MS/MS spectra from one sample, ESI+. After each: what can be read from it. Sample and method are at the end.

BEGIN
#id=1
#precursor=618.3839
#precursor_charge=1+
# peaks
79.0547/9 [C6H7+]
81.0705/17 [C6H9+]
83.0861/19 [C6H11+]
93.0704/20 [C7H9+]
95.0496/10 [C6H7O+]
95.0859/16 [C7H11+]
97.0653/9 [C6H9O+]
97.1016/38 [C7H13+]
107.0859/27 [C8H11+]
109.1014/20 [C8H13+]
111.0807/14 [C7H11O+]
119.0859/9 [C9H11+]
121.1012/14 [C9H13+]
123.0808/10
123.1171/11 [C9H15+]
125.0962/65
133.1012/14 [C10H13+]
135.0806/13
143.1069/11 [C8H15O2+]
149.0959/10 [C10H13O+]
151.1118/8 [C10H15O+]
153.0910/16 [C9H13O2+]
167.1064/9 [C10H15O2+]
171.1033/12
189.1120/55 [C9H17O4+]
213.1123/16 [C11H17O4+]
227.1275/100 [C12H19O4+]
245.1414/15 [C15H19NO2+•]
383.2110/8
397.2220/30 [C21H33O7+]
413.2545/26 [C22H37O7+]
415.2324/39 [C21H35O8+]
429.2476/10 [C22H37O8+ loss of C9H19NO3]
583.3484/18 [C31H51O10+ loss of H2O + NH3]
584.3493/9
585.3269/20
END
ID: Best ion formula, uncertain: C31H56NO11+. Retention time: 5.1 min.

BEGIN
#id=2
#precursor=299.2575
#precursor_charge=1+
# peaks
79.0547/8 [C6H7+]
81.0704/38 [C6H9+]
83.0860/35 [C6H11+]
91.0547/9 [C7H7+]
93.0703/14 [C7H9+]
95.0859/48 [C7H11+]
97.1015/32 [C7H13+]
107.0858/17 [C8H11+ loss of C10H24O3]
109.1014/38 [C8H13+ loss of C10H22O3]
111.0807/9 [C7H11O+ loss of C11H24O2]
111.1172/15 [C8H15+ loss of C10H20O3]
117.0549/9 [C5H9O3+ loss of C13H26]
119.0871/15
121.1014/15 [C9H13+ loss of C9H22O3]
123.1170/18 [C9H15+ loss of C9H20O3]
125.0961/11
133.1011/19 [C10H13+ loss of C8H22O3]
135.0821/10
135.1185/13
137.0961/13 [C9H13O+ loss of C9H22O2]
139.0771/8
147.1187/13
149.1323/11 [C11H17+ loss of C7H18O3]
151.1119/9 [C10H15O+ loss of C8H20O2]
151.1479/12 [C11H19+ loss of C7H16O3]
161.1322/11 [C12H17+ loss of C6H18O3]
165.1277/8
175.1505/11
195.1378/100
196.1441/13
217.1947/9 [C16H25+ loss of C2H10O3]
237.1519/9
245.2262/15 [C18H29+ loss of 3 H2O]
263.2408/15
283.1901/69
284.1983/9
END
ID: C18H35O3+; most likely C18H34O3 as [M+H]+. No structure assigned. Confidence 0.80. Retention time: 5.1 min.

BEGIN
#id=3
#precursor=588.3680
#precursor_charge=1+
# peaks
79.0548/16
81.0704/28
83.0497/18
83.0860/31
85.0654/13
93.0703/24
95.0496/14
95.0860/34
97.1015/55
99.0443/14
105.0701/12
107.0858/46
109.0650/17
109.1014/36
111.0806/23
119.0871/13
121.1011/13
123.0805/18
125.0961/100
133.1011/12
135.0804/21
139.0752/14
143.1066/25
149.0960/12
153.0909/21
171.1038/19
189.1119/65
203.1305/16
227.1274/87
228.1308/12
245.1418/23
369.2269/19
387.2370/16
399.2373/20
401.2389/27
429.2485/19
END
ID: Low-mass fragments fit 149.0960 C10H13O+, 143.1066 C8H15O2+, 133.1011 C10H13+, 121.1011 C9H13+, 111.0806 C7H11O+, 109.1014 C8H13+, 109.0650 C7H9O+, 107.0858 C8H11+, 105.0701 C8H9+, 99.0443 C5H7O2+, 97.1015 C7H13+, 95.0860 C7H11+, 95.0496 C6H7O+, 93.0703 C7H9+, 85.0654 C5H9O+, 83.0860 C6H11+, 83.0497 C5H7O+, 81.0704 C6H9+, 79.0548 C6H7+. Retention time: 5.1 min.

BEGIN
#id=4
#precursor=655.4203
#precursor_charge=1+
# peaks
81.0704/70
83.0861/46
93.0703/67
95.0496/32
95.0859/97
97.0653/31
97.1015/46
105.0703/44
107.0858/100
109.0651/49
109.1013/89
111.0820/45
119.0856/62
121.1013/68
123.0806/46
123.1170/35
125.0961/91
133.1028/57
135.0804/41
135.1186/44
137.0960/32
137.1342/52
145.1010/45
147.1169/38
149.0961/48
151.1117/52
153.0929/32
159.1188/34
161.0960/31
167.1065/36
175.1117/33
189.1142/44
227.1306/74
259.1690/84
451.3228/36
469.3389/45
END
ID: Candidate ion formulas, none certain: C39H59O8+ 0.52. The first would be C39H58O8 as [M+H]+. If C39H59O8+: assigned ions: 451.3228 C30H43O3+, 259.1690 C17H23O2+, 175.1117 C12H15O+, 167.1065 C10H15O2+, 161.0960 C11H13O+, 151.1117 C10H15O+, 149.0961 C10H13O+, 147.1169 C11H15+, 145.1010 C11H13+, 137.0960 C9H13O+, 123.1170 C9H15+, 121.1013 C9H13+, 119.0856 C9H11+, 109.1013 C8H13+, 109.0651 C7H9O+, 107.0858 C8H11+, 105.0703 C8H9+, 97.1015 C7H13+, 97.0653 C6H9O+, 95.0859 C7H11+, 95.0496 C6H7O+, 93.0703 C7H9+, 83.0861 C6H11+, 81.0704 C6H9+. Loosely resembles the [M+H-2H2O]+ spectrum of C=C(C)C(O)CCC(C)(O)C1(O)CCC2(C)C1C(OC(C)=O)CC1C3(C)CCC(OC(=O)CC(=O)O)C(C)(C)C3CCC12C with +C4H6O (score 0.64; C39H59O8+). Retention time: 5.1 min.

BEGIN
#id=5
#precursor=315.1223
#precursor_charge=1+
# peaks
105.0337/20 [C7H5O+]
149.0595/100 [C9H9O2+ loss of C9H10O3]
150.0628/12
END
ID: Tentatively Diethylene glycol dibenzoate, O=C(OCCOCCOC(=O)c1ccccc1)c1ccccc1 (C18H18O5, [M+H]+). Confidence 0.52. Retention time: 5.1 min.
Candidates for C18H18O5 [M+H]+, with the chance of each: 0.52 Diethylene glycol dibenzoate, O=C(OCCOCCOC(=O)c1ccccc1)c1ccccc1 | 0.48 other

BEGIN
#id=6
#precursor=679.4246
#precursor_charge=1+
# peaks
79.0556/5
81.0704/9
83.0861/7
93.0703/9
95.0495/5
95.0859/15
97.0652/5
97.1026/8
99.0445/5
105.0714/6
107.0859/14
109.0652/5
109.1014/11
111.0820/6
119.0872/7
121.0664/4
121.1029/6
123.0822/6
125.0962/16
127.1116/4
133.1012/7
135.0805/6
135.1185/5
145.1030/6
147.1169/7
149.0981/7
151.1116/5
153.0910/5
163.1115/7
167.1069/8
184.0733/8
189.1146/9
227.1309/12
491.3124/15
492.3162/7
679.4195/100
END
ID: Low-mass fragments fit 151.1116 C10H15O+, 147.1169 C11H15+, 133.1012 C10H13+, 127.1116 C8H15O+, 109.1014 C8H13+, 109.0652 C7H9O+, 107.0859 C8H11+, 99.0445 C5H7O2+, 97.0652 C6H9O+, 95.0859 C7H11+, 95.0495 C6H7O+, 93.0703 C7H9+, 83.0861 C6H11+, 81.0704 C6H9+. Retention time: 5.1 min.

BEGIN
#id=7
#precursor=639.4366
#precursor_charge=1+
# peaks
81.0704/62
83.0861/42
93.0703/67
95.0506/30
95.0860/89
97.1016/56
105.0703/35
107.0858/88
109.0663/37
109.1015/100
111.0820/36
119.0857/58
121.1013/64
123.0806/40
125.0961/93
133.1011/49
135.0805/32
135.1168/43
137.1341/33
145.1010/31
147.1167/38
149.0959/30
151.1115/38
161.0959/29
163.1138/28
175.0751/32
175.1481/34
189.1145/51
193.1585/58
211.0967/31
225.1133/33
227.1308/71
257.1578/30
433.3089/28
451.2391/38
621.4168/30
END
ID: Low-mass fragments fit 151.1115 C10H15O+, 147.1167 C11H15+, 145.1010 C11H13+, 135.1168 C10H15+, 133.1011 C10H13+, 121.1013 C9H13+, 119.0857 C9H11+, 109.1015 C8H13+, 107.0858 C8H11+, 105.0703 C8H9+, 97.1016 C7H13+, 95.0860 C7H11+, 93.0703 C7H9+, 83.0861 C6H11+, 81.0704 C6H9+. Candidate ion formulas, none certain: C38H59N2O6+ 0.40. Retention time: 5.2 min.

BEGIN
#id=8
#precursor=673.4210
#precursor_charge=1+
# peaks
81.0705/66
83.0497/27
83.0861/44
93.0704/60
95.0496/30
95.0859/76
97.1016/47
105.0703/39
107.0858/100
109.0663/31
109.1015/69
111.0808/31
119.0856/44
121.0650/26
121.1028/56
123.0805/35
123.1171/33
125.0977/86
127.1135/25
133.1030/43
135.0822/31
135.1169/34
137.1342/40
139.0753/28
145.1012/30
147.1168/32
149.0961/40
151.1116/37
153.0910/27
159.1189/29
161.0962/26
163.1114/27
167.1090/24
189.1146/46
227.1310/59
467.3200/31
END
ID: Low-mass fragments fit 151.1116 C10H15O+, 149.0961 C10H13O+, 147.1168 C11H15+, 145.1012 C11H13+, 135.1169 C10H15+, 123.1171 C9H15+, 121.0650 C8H9O+, 119.0856 C9H11+, 111.0808 C7H11O+, 109.1015 C8H13+, 107.0858 C8H11+, 105.0703 C8H9+, 97.1016 C7H13+, 95.0859 C7H11+, 95.0496 C6H7O+, 93.0704 C7H9+, 83.0861 C6H11+, 83.0497 C5H7O+, 81.0705 C6H9+. Retention time: 5.2 min.

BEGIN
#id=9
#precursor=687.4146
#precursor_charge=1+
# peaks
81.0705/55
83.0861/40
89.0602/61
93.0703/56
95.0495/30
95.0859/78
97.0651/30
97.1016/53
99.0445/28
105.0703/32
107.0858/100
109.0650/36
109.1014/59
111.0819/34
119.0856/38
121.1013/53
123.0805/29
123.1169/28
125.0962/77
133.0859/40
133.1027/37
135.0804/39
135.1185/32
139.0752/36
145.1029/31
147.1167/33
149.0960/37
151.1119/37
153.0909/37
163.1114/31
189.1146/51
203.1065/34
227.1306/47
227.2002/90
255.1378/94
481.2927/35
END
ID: Low-mass fragments fit 151.1119 C10H15O+, 149.0960 C10H13O+, 147.1167 C11H15+, 133.0859 C6H13O3+, 123.1169 C9H15+, 121.1013 C9H13+, 119.0856 C9H11+, 109.1014 C8H13+, 109.0650 C7H9O+, 107.0858 C8H11+, 105.0703 C8H9+, 99.0445 C5H7O2+, 97.1016 C7H13+, 97.0651 C6H9O+, 95.0859 C7H11+, 95.0495 C6H7O+, 93.0703 C7H9+, 89.0602 C4H9O2+, 83.0861 C6H11+, 81.0705 C6H9+. Often a marker: 133.0859 (polyethylene glycol unit), 89.0602 (polyethylene glycol unit); isomers are possible. Retention time: 5.2 min.

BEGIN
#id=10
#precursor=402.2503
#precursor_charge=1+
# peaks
81.0704/5 [C6H9+]
85.1017/20 [C6H13+]
89.0602/100 [C4H9O2+]
90.0634/6
93.0703/7 [C7H9+]
95.0859/6 [C7H11+]
97.1017/5 [C7H13+]
107.0707/6 [C4H11O3+]
109.1015/4 [C8H13+]
133.0859/34 [C6H13O3+]
149.0597/8 [C9H9O2+]
151.0964/100 [C6H15O4+]
152.0998/9
183.1016/8 [C10H15O3+]
243.2318/4 [C15H31O2+ loss of C2H9NO5S]
296.2942/4
297.2978/7
298.3010/17
305.2682/95 [C17H37O4+ loss of H3NO3S]
306.2715/22
END
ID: C17H40NO7S+; most likely C17H36O7S as [M+NH4]+. No structure assigned. Confidence 0.71. Retention time: 5.2 min.
Candidates for C17H36O7S [M+NH4]+, with the chance of each: 0.38 2-[2-(2-undecoxyethoxy)ethoxy]ethyl hydrogen sulfate, CCCCCCCCCCCOCCOCCOCCOS(=O)(=O)O | 0.62 other

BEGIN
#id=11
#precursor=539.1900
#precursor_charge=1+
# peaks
79.0548/4 [C6H7+]
81.0704/9 [C6H9+]
83.0497/5 [C5H7O+]
83.0869/5
89.0602/6 [C4H9O2+]
93.0704/10 [C7H9+]
95.0495/6 [C6H7O+]
95.0859/10 [C7H11+]
97.0653/4 [C6H9O+]
97.1016/7 [C7H13+]
99.0444/4 [C5H7O2+]
105.0714/5
107.0859/10 [C8H11+]
109.0652/6 [C7H9O+]
109.1014/12 [C8H13+]
111.0807/5 [C7H11O+]
119.0857/6 [C9H11+]
121.0649/5 [C8H9O+]
121.1013/6 [C9H13+]
123.0805/6
125.0961/15
127.1118/4 [C8H15O+]
133.1012/5 [C10H13+]
135.0804/5
143.1066/4 [C8H15O2+]
145.1011/4 [C11H13+]
147.1166/5 [C11H15+]
149.0959/4 [C10H13O+]
151.1136/5
153.0910/5 [C9H13O2+]
163.1116/4 [C11H15O+]
189.1146/5
227.1271/7 [C12H19O4+]
415.3027/17
459.3285/10
539.1885/100 [precursor]
END
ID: Best ion formula, uncertain: C27H32NaO10+. This ion alone may not settle the call. Confidence 0.55. Retention time: 5.2 min.

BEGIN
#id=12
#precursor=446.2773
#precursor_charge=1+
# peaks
85.1017/16 [C6H13+]
89.0602/88 [C4H9O2+]
90.0634/4
97.1016/4 [C7H13+]
107.0706/6 [C4H11O3+]
107.0858/5 [C8H11+]
133.0859/41 [C6H13O3+]
151.0966/5 [C6H15O4+]
177.1120/10 [C8H17O4+]
195.1225/45 [C8H19O5+]
196.1261/4
243.2314/5 [C15H31O2+]
303.1613/12
349.2945/100 [C19H41O5+ loss of H3NO3S]
350.2979/25
END
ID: [M+NH4]+ of C19H40O8S; a weak lead is CCCCCCCCCCCOCCOCCOCCOCCOS(=O)(=O)O or something close to it. Class: Organic sulfuric acids and derivatives. Confidence 0.58. Retention time: 5.2 min.
Candidates for C19H40O8S [M+NH4]+, with the chance of each: 0.58 CCCCCCCCCCCOCCOCCOCCOCCOS(=O)(=O)O | 0.42 other

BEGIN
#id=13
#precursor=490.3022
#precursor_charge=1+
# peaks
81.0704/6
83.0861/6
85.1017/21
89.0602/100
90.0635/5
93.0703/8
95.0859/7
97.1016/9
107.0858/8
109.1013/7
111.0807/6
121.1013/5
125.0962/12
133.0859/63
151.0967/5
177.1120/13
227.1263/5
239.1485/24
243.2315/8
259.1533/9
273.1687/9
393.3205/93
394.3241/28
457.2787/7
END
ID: Low-mass fragments fit 151.0967 C6H15O4+, 133.0859 C6H13O3+, 121.1013 C9H13+, 111.0807 C7H11O+, 109.1013 C8H13+, 107.0858 C8H11+, 97.1016 C7H13+, 95.0859 C7H11+, 93.0703 C7H9+, 89.0602 C4H9O2+, 85.1017 C6H13+, 83.0861 C6H11+, 81.0704 C6H9+. Often a marker: 133.0859 (polyethylene glycol unit), 89.0602 (polyethylene glycol unit); isomers are possible. Retention time: 5.2 min.

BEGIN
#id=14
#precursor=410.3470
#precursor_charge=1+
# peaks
81.0705/14 [C6H9+]
83.0861/7 [C6H11+]
84.0814/7
85.0663/6
85.1017/21 [C6H13+]
89.0602/100
93.0704/20 [C7H9+]
95.0496/8 [C6H7O+]
95.0860/20 [C7H11+]
97.0653/10 [C6H9O+]
97.1026/8
99.0445/13 [C5H7O2+]
99.0809/6 [C6H11O+]
105.0714/6
107.0859/13 [C8H11+]
109.0664/7
109.1014/12 [C8H13+]
111.0820/9
115.0757/6 [C6H11O2+]
119.0857/9 [C9H11+]
121.1014/11 [C9H13+]
123.0809/8
125.0962/10
133.0860/57
135.1168/7 [C10H15+]
145.1032/7
147.1188/6
149.1325/6 [C11H17+]
159.1168/6 [C12H15+]
165.0909/6 [C10H13O2+]
177.1123/11
223.1361/7
239.1483/22 [C10H23O6+ loss of C11H25N]
243.2315/7
393.3205/30 [C21H45O6+ loss of NH3]
394.3232/9
END
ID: Best ion formula, uncertain: C21H48NO6+. Confidence 0.58. Retention time: 5.2 min.
Candidates for C21H44O6 [M+NH4]+, with the chance of each: 0.21 2-[2-[2-[2-(2-undecoxyethoxy)ethoxy]ethoxy]ethoxy]ethanol, CCCCCCCCCCCOCCOCCOCCOCCOCCO | 0.79 other

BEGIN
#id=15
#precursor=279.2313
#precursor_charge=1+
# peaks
79.0548/9 [C6H7+]
81.0704/100 [C6H9+ loss of C12H22O2]
82.0737/8
83.0861/10 [C6H11+ loss of C12H20O2]
91.0546/5 [C7H7+ loss of C11H24O2]
93.0703/18 [C7H9+ loss of C11H22O2]
95.0860/100 [C7H11+ loss of C11H20O2]
96.0892/8
97.1016/8 [C7H13+ loss of C11H18O2]
105.0702/7 [C8H9+ loss of C10H22O2]
107.0858/16 [C8H11+ loss of C10H20O2]
109.0650/10 [C7H9O+ loss of C11H22O]
109.1014/46 [C8H13+ loss of C10H18O2]
119.0857/8 [C9H11+ loss of C9H20O2]
121.1013/18 [C9H13+ loss of C9H18O2]
123.0805/6
123.1170/27 [C9H15+ loss of C9H16O2]
131.0856/9 [C10H11+ loss of C8H20O2]
133.1011/9 [C10H13+ loss of C8H18O2]
135.1168/14 [C10H15+ loss of C8H16O2]
137.1324/19 [C10H17+ loss of C8H14O2]
145.1010/7 [C11H13+ loss of C7H18O2]
147.1167/8 [C11H15+ loss of C7H16O2]
149.0233/9
149.0961/8 [C10H13O+ loss of C8H18O]
149.1324/9 [C11H17+ loss of C7H14O2]
151.1117/8 [C10H15O+ loss of C8H16O]
151.1479/6 [C11H19+ loss of C7H12O2]
159.1168/8
161.1324/6 [C12H17+ loss of C6H14O2]
163.1117/6 [C11H15O+ loss of C7H16O]
173.1325/11
187.1479/6
243.2106/6 [C18H27+ loss of 2 H2O]
261.2216/7 [C18H29O+ loss of H2O]
279.2309/29 [precursor]
END
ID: Probably FA 18:3, C18H30O2, as [M+H]+. Confidence 0.83. Retention time: 5.2 min.

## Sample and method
Organism or sample type: Homo sapiens
Instrument: Q Exactive
Preparation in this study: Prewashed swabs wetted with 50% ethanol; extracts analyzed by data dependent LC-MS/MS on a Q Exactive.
Material: skin and surface swab
Extract: 50% ethanol swab
Study: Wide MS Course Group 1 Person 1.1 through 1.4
